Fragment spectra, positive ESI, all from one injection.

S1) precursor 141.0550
41.0380 999 C3H5+ (C4H4O3 lost)
43.0171 231 C2H3O+ (C5H6O2 lost)
45.0323 262 C2H5O+ (C5H4O2 lost)
55.0175 794 C3H3O+ (C4H6O2 lost)
55.0535 904 C4H7+ (C3H2O3 lost)
56.9648 175
62.9626 273
67.0220 203
67.0533 245 C5H7+ (C2H2O3 lost)
71.0490 148 C4H7O+ (C3H2O2 lost)
80.9736 220
81.0443 163
95.0466 183
122.9130 160
Likely formula C7H8O3 ([M+H]+, ion C7H9O3+). tR 1.2 min.

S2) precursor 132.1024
41.0382 248 C3H5+ (C3H9NO2 lost)
43.0534 567 C3H7+ (C3H7NO2 lost)
44.0492 735 C2H6N+ (C4H8O2 lost)
47.9931 28
55.0175 35
56.9649 16
57.0568 38
57.9345 20
60.0436 20
69.0695 362 C5H9+ (CH5NO2 lost)
72.0799 16
73.0656 15
86.0963 999 C5H12N+ (CH2O2 lost)
90.9774 36
Tentatively Isoleucine, CCC(C)C(N)C(=O)O or a related isomer (C6H13NO2, [M+H]+). Likely class: Carboxylic acids and derivatives. tR 1.2 min.
Ranked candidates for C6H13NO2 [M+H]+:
Isoleucine, CCC(C)C(N)C(=O)O, p=0.66
Leucine, CC(C)CC(N)C(=O)O, p=0.16
none of these, p=0.18

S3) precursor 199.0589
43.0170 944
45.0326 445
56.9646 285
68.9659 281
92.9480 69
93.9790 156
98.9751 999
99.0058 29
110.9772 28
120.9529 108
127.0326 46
Best ion formula, uncertain: C7H12NaO5+. Another ion of the same compound would help confirm this. Some main peaks are unassigned, so the spectrum may be mixed. tR 1.2 min.

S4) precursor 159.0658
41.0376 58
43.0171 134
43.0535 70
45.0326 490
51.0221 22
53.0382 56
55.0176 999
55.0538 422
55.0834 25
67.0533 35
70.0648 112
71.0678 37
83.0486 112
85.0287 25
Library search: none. No formula scored well. Low-mass fragments fit 55.0538 C4H7+, 55.0176 C3H3O+, 53.0382 C4H5+, 45.0326 C2H5O+, 43.0535 C3H7+, 43.0171 C2H3O+, 41.0376 C3H5+. tR 1.3 min.

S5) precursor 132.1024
41.0376 212 C3H5+ (C3H9NO2 lost)
43.0534 369 C3H7+ (C3H7NO2 lost)
44.0489 790 C2H6N+ (C4H8O2 lost)
45.9789 30
55.0158 22
55.0534 20
56.9413 72
59.0479 47 C3H7O+ (C3H7NO lost)
69.0693 274 C5H9+ (CH5NO2 lost)
72.0443 86 C3H6NO+ (C3H8O lost)
72.9358 36
86.0964 999 C5H12N+ (CH2O2 lost)
103.9529 40
Tentatively Isoleucine, CCC(C)C(N)C(=O)O or a related isomer (C6H13NO2, [M+H]+). Likely class: Carboxylic acids and derivatives. tR 1.3 min.
Ranked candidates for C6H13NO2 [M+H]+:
Isoleucine, CCC(C)C(N)C(=O)O, p=0.65
Leucine, CC(C)CC(N)C(=O)O, p=0.16
none of these, p=0.19

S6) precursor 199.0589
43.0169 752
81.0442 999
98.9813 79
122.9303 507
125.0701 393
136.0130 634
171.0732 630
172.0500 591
Best ion formula, uncertain: C7H12NaO5+. Another ion of the same compound would help confirm this. Some main peaks are unassigned, so the spectrum may be mixed. tR 1.3 min.

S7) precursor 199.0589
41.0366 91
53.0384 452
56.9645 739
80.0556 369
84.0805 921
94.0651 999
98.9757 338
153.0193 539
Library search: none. No formula scored well. Low-mass fragments fit 94.0651 C6H8N+, 53.0384 C4H5+. tR 1.3 min.

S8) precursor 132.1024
41.0381 207 C3H5+ (C3H9NO2 lost)
43.0168 17
43.0534 580 C3H7+ (C3H7NO2 lost)
44.0490 999 C2H6N+ (C4H8O2 lost)
55.0175 16
55.0537 11
57.0563 37
58.0648 22
67.0534 15
69.0694 356 C5H9+ (CH5NO2 lost)
86.0964 954 C5H12N+ (CH2O2 lost)
Tentatively Isoleucine, CCC(C)C(N)C(=O)O or a related isomer (C6H13NO2, [M+H]+). tR 1.3 min.
Ranked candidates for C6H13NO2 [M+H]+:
Isoleucine, CCC(C)C(N)C(=O)O, p=0.66
Leucine, CC(C)CC(N)C(=O)O, p=0.16
none of these, p=0.18

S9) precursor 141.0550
41.0379 999 C3H5+ (C4H4O3 lost)
43.0167 145 C2H3O+ (C5H6O2 lost)
44.0496 516
45.0322 390 C2H5O+ (C5H4O2 lost)
55.0176 844 C3H3O+ (C4H6O2 lost)
55.0534 413 C4H7+ (C3H2O3 lost)
123.0257 356
Likely formula C7H8O3 ([M+H]+, ion C7H9O3+). tR 1.3 min.

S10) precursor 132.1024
41.0381 163 C3H5+ (C3H9NO2 lost)
43.0171 43 C2H3O+ (C4H11NO lost)
43.0534 394 C3H7+ (C3H7NO2 lost)
44.0488 968 C2H6N+ (C4H8O2 lost)
45.0327 35
56.0489 31
57.0563 53
57.0690 25
58.0647 25
69.0693 403 C5H9+ (CH5NO2 lost)
73.0648 18
86.0581 17
86.0963 999 C5H12N+ (CH2O2 lost)
Tentatively Isoleucine, CCC(C)C(N)C(=O)O or a related isomer (C6H13NO2, [M+H]+). Likely class: Carboxylic acids and derivatives. tR 1.3 min.
Ranked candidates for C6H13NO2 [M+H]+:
Isoleucine, CCC(C)C(N)C(=O)O, p=0.66
Leucine, CC(C)CC(N)C(=O)O, p=0.16
none of these, p=0.18

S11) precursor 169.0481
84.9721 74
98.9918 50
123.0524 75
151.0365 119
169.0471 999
Best ion formula, uncertain: C6H10NaO4+. A better scan would help confirm this. tR 1.3 min.

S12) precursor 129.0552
41.0384 21
43.0171 404 C2H3O+ (C4H6O2 lost)
43.0529 12
45.0332 277 C2H5O+ (C4H4O2 lost)
53.0379 164 C4H5+ (C2H4O3 lost)
55.0178 999 C3H3O+ (C3H6O2 lost)
55.0558 16
59.0308 106
68.9998 19
82.0520 162
Likely formula C6H8O3 ([M+H]+, ion C6H9O3+). tR 1.4 min.

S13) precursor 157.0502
43.0167 85 C2H3O+ (C5H6O3 lost)
55.0175 999 C3H3O+ (C4H6O3 lost)
55.0539 165 C4H7+ (C3H2O4 lost)
56.9645 64
59.9292 41
66.9851 34
67.0416 17
70.0645 85
74.9396 11
74.9985 30
83.0121 326 C4H3O2+ (C3H6O2 lost)
96.0227 21
103.0522 142
Likely formula C7H8O4 ([M+H]+, ion C7H9O4+). tR 1.4 min.

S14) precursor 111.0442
41.0383 176 C3H5+ (C3H2O2 lost)
43.0189 20
53.0374 89 C4H5+ (C2H2O2 lost)
55.0175 999 C3H3O+ (C3H4O lost)
55.0583 11
62.9889 42
64.9806 40
65.0392 18
66.0358 47
68.0477 43
68.9653 45
83.0139 65
Likely formula C6H6O2 ([M+H]+, ion C6H7O2+). A better scan would help confirm this. tR 1.4 min.
Ranked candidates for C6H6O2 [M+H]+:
2-Acetylfuran, CC(=O)c1ccco1, p=0.33
5-ethenylfuran-3-ol, C=Cc1cc(O)co1, p=0.09
none of these, p=0.58

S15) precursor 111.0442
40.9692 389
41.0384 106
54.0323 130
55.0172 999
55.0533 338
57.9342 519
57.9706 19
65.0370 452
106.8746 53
Likely formula C6H6O2 ([M+H]+, ion C6H7O2+). tR 1.4 min.

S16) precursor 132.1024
41.0380 283 C3H5+ (C3H9NO2 lost)
43.0532 485 C3H7+ (C3H7NO2 lost)
44.0491 999 C2H6N+ (C4H8O2 lost)
57.0324 22
57.0568 88
69.0690 290 C5H9+ (CH5NO2 lost)
76.0740 21
77.0379 51
86.0963 923 C5H12N+ (CH2O2 lost)
90.9012 27
104.0482 87
105.0440 37
Tentatively Isoleucine, CCC(C)C(N)C(=O)O or a related isomer (C6H13NO2, [M+H]+). Likely class: Carboxylic acids and derivatives. tR 1.4 min.
Ranked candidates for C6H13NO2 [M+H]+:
Isoleucine, CCC(C)C(N)C(=O)O, p=0.66
Leucine, CC(C)CC(N)C(=O)O, p=0.16
none of these, p=0.18

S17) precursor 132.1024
40.9698 123
41.0380 999 C3H5+ (C3H9NO2 lost)
41.0694 18
43.0537 297 C3H7+ (C3H7NO2 lost)
44.0490 990 C2H6N+ (C4H8O2 lost)
55.0171 86 C3H3O+ (C3H11NO lost)
56.0480 60
57.0560 90
71.0736 40
73.0841 112
83.9833 48
103.0527 83
Tentatively Leucine, CC(C)CC(N)C(=O)O or a related isomer (C6H13NO2, [M+H]+). tR 1.4 min.
Ranked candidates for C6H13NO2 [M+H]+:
Leucine, CC(C)CC(N)C(=O)O, p=0.57
Norleucine, CCCCC(N)C(=O)O, p=0.03
none of these, p=0.40

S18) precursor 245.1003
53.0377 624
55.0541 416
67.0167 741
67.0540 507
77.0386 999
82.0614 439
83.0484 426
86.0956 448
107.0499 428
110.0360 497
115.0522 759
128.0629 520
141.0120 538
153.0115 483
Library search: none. No formula scored well. Low-mass fragments fit 86.0956 C5H12N+, 77.0386 C6H5+, 67.0540 C5H7+, 55.0541 C4H7+. tR 1.4 min.

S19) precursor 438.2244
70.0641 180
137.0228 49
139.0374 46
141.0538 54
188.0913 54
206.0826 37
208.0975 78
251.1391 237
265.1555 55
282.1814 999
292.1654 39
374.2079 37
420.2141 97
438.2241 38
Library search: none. Tentative formulas, best first: C21H32N3O7+, score 0.37. Low-mass fragments fit 70.0641 C4H8N+. tR 1.5 min.

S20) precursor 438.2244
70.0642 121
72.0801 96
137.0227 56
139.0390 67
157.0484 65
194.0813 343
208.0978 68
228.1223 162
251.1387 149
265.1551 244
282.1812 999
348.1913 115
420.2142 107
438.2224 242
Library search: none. Tentative formulas, best first: C21H32N3O7+, score 0.40. Low-mass fragments fit 139.0390 C7H7O3+, 72.0801 C4H10N+, 70.0642 C4H8N+. tR 1.5 min.

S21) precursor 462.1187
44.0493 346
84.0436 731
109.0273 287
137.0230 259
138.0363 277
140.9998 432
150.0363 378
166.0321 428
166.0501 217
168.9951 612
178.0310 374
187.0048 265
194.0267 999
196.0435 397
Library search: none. Tentative formulas, best first: C17H24N3O10S+, score 0.37. Low-mass fragments fit 84.0436 C4H6NO+, 44.0493 C2H6N+. tR 1.5 min.

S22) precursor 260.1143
41.0381 438 C3H5+
43.0169 999 C2H3O+
45.0324 584 C2H5O+
55.0181 294 C3H3O+
56.0485 454 C3H6N+
68.0484 310 C4H6N+ (C7H12O6 lost)
82.0649 427 C5H8N+ (C6H10O6 lost)
83.0131 488 C4H3O2+ (C7H15NO4 lost)
83.0600 199
84.0436 664 C4H6NO+ (C7H12O5 lost)
86.0963 212 C5H12N+ (C6H6O6 lost)
87.0436 540 C4H7O2+ (C7H11NO4 lost)
96.0804 360 C6H10N+ (C5H8O6 lost)
124.0748 767 C7H10NO+ (C4H8O5 lost)
Composition C11H18NO6+; not identified further. A better scan would help confirm this. tR 1.6 min.

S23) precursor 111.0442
43.0166 158 C2H3O+ (C4H4O lost)
50.0145 43
53.0384 626 C4H5+ (C2H2O2 lost)
56.9644 999
64.9109 78
82.0403 380
Likely formula C6H6O2 ([M+H]+, ion C6H7O2+). tR 1.6 min.
Ranked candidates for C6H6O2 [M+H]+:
5-Methylfurfural, Cc1ccc(C=O)o1, p=0.46
4H-pyran-3-carbaldehyde, O=CC1=COC=CC1, p=0.10
4H-pyran-4-carbaldehyde, O=CC1C=COC=C1, p=0.03
none of these, p=0.41

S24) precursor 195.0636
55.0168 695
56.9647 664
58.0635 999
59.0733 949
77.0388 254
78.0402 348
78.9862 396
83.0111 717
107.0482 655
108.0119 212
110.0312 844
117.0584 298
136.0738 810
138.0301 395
Best ion formula, uncertain: C8H12NaO4+. A better scan would help confirm this. Some main peaks are unassigned, so the spectrum may be mixed. tR 1.6 min.

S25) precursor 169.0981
41.0382 40 C3H5+ (C5H8N2O2 lost)
43.0533 84 C3H7+ (C5H6N2O2 lost)
44.0493 415 C2H6N+ (C6H7NO2 lost)
55.0176 20
67.0534 23
68.0492 39
70.0645 999 C4H8N+ (C4H5NO2 lost)
71.0126 19
72.0444 112 C3H6NO+ (C5H7NO lost)
82.0643 21
96.0805 36
98.0461 26
98.0595 70 C5H8NO+ (C3H5NO lost)
123.0908 34
Tentatively Cyclo(-Ala-Pro), CC1N=C(O)C2CCCN2C1=O (C8H12N2O2, [M+H]+). Likely class: Carboxylic acids and derivatives. tR 1.6 min.
Ranked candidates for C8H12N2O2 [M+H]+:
Cyclo(-Ala-Pro), CC1N=C(O)C2CCCN2C1=O, p=0.65
none of these, p=0.35

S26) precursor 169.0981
44.0486 66 C2H6N+ (C6H7NO2 lost)
70.0643 454 C4H8N+ (C4H5NO2 lost)
72.0445 56 C3H6NO+ (C5H7NO lost)
96.0808 30 C6H10N+ (C2H3NO2 lost)
97.9670 28
98.0592 45 C5H8NO+ (C3H5NO lost)
123.0435 155 C7H7O2+ (CH6N2 lost)
140.9588 24
141.1026 31 C7H13N2O+ (CO lost)
151.0039 5
151.0369 11
151.0847 16
167.0797 10
169.0973 999 precursor
Tentatively Cyclo(-Ala-Pro), CC1N=C(O)C2CCCN2C1=O (C8H12N2O2, [M+H]+). Likely class: Carboxylic acids and derivatives. tR 1.6 min.
Ranked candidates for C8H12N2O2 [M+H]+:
Cyclo(-Ala-Pro), CC1N=C(O)C2CCCN2C1=O, p=0.64
none of these, p=0.36

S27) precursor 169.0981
43.0529 17
44.0483 43 C2H6N+ (C6H7NO2 lost)
56.9645 16
67.0531 37
70.0646 999 C4H8N+ (C4H5NO2 lost)
72.0443 255 C3H6NO+ (C5H7NO lost)
77.0380 17
85.0827 17
95.0463 37
96.0802 41 C6H10N+ (C2H3NO2 lost)
98.0600 83 C5H8NO+ (C3H5NO lost)
108.0800 27
123.0436 101 C7H7O2+ (CH6N2 lost)
169.0971 80 precursor
Tentatively Cyclo(-Ala-Pro), CC1N=C(O)C2CCCN2C1=O (C8H12N2O2, [M+H]+). Likely class: Carboxylic acids and derivatives. tR 1.6 min.
Ranked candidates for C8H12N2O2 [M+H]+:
Cyclo(-Ala-Pro), CC1N=C(O)C2CCCN2C1=O, p=0.65
none of these, p=0.35

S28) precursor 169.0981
41.0382 235 C3H5+ (C5H8N2O2 lost)
42.0327 83 C2H4N+ (C6H9NO2 lost)
43.0534 169 C3H7+ (C5H6N2O2 lost)
44.0490 511 C2H6N+ (C6H7NO2 lost)
55.0172 100 C3H3O+ (C5H10N2O lost)
55.0530 76 C4H7+ (C4H6N2O2 lost)
56.9643 61
64.9676 75
67.0538 133 C5H7+ (C3H6N2O2 lost)
70.0644 999 C4H8N+ (C4H5NO2 lost)
72.0443 171 C3H6NO+ (C5H7NO lost)
77.0385 89 C6H5+ (C2H8N2O2 lost)
96.0805 70 C6H10N+ (C2H3NO2 lost)
114.0457 68
Likely formula C8H12N2O2 ([M+H]+, ion C8H13N2O2+). A better scan would help confirm this. tR 1.6 min.
Ranked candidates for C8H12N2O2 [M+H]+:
Hexamethylene diisocyanate, O=C=NCCCCCCN=C=O, p=0.23
Cyclo(-Ala-Pro), CC1N=C(O)C2CCCN2C1=O, p=0.04
none of these, p=0.73

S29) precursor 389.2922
72.0796 42 C4H10N+
99.0432 10
111.0908 12
138.1024 12
221.0346 20
233.1495 18
260.1390 551 C14H18N3O2+ (C8H19N lost)
261.1443 13
302.2220 159 C18H28N3O+ (C4H9NO lost)
313.1909 10
328.0026 16
330.2176 523 C19H28N3O2+ (C3H9N lost)
371.0927 15
389.2906 999 precursor
Best ion formula, uncertain: C22H37N4O2+. tR 1.6 min.

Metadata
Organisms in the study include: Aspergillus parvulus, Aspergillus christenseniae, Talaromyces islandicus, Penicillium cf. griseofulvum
MS platform: 6545 Q-TOF LC/MS
Study design: Screening of filamentous fungi for production of quinones (toluquinone, terreic acid, anthraquinones) on several agar and liquid media. Extracts of colonies, agar or supernatant were analysed by UHPLC-DAD-QTOF MS to see which strains and media yield the quinones.
Project: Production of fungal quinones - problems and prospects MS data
